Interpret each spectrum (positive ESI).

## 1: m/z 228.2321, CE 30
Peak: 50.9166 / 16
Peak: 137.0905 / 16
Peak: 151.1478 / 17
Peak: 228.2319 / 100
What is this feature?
Ion formula C14H30NO+; adduct and structure open. The spectrum may be mixed. Retention time: 0.1 min.

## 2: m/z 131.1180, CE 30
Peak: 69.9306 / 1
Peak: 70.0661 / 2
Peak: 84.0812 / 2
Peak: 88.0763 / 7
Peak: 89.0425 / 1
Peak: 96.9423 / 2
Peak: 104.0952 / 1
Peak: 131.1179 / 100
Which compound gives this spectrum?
Likely formula C6H14N2O ([M+H]+, ion C6H15N2O+). Retention time: 0.1 min.
Possible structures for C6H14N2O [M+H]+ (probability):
  1-Piperazineethanol, OCCN1CCNCC1: 24%
  something else: 76%
Peaks:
  70.0661 = C4H8N+ (loss of C2H7NO)
  84.0812 = C5H10N+ (loss of CH5NO)
  88.0763 = C4H10NO+ (loss of C2H5N)
  131.1179 = C6H15N2O+ (precursor)

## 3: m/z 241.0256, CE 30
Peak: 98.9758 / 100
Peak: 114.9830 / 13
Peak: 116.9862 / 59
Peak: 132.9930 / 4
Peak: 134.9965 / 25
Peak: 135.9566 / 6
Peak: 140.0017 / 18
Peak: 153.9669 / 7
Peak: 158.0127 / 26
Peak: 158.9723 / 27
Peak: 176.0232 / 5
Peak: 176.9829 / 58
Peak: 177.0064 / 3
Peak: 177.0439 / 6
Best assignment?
Reads as inorganic or metal-containing ion. The spectrum may be mixed. Retention time: 0.1 min.

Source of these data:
Organism or sample type: Homo sapiens
Instrument: Thermo Q Exactive Orbitrap
Extract: MeOH:MeCN:H2O (5:3:2)
Material: cultured CD34+-derived reticulocytes
Method: lipidomics, positive mode
Data set: Complete absence of GLUT1 does not impair human terminal erythroid differentiation
Accession: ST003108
